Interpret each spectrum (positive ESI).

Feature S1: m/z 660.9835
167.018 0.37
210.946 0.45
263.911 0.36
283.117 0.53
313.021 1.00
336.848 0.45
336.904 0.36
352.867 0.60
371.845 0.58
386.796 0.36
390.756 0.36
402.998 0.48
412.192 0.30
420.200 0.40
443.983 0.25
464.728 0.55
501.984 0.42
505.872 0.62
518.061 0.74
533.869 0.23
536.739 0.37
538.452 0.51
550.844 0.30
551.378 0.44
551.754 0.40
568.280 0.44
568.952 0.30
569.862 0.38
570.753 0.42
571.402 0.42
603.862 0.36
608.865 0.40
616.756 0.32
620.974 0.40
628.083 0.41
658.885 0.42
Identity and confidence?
Likely inorganic or metal-containing ion. tR 168 s.

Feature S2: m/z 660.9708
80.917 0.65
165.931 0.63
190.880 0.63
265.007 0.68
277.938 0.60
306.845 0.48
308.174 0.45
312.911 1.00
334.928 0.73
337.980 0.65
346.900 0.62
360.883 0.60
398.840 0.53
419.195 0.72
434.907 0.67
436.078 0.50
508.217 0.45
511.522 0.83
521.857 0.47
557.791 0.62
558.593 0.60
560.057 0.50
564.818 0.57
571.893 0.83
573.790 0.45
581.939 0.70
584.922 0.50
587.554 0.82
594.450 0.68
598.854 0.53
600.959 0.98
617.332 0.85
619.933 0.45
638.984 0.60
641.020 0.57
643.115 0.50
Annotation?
Likely inorganic or metal-containing ion. tR 179 s.

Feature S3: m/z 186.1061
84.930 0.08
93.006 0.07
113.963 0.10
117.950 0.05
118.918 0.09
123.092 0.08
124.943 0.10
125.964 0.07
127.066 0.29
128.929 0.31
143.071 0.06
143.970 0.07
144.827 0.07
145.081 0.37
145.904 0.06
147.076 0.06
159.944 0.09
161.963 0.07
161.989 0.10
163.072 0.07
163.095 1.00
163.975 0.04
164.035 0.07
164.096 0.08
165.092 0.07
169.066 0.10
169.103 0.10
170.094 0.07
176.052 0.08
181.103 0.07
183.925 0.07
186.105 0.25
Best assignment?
Formula: undetermined. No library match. tR 205 s.

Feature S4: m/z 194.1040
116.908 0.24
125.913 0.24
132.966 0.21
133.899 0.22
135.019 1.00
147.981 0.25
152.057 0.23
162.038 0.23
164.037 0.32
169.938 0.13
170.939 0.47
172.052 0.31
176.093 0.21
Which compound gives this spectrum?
Mass differences fit H2O to 176.093, C3H6 to 152.057. Formula: undetermined. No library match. tR 225 s.

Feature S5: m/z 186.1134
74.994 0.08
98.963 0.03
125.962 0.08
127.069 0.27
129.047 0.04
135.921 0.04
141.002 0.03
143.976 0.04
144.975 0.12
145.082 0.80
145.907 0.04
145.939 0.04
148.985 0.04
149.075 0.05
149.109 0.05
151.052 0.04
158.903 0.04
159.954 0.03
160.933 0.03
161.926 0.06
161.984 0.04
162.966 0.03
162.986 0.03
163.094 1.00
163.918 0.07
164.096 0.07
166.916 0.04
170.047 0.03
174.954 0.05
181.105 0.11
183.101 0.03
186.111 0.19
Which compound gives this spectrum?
Best ion formula, uncertain: C9H16NO3+. A better scan would help confirm this. Some main peaks are unassigned, so the spectrum may be mixed. tR 228 s.

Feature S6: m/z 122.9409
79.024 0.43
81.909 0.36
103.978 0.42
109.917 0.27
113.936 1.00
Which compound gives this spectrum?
Likely inorganic or metal-containing ion. tR 229 s.

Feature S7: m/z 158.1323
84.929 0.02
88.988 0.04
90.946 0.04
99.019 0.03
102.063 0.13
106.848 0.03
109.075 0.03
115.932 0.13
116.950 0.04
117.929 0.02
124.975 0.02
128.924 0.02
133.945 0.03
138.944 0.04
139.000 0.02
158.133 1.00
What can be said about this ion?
Formula: undetermined. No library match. tR 249 s.

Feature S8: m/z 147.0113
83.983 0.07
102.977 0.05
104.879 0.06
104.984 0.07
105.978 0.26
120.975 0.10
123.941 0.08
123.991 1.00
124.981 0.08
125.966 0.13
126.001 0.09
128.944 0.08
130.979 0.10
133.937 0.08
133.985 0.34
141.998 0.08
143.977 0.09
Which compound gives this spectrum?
Likely inorganic or metal-containing ion. tR 267 s.

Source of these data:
Mass spectrometer: maXis
Run type: blank
Study: 20200205 FecalKit LCMS Evaluation
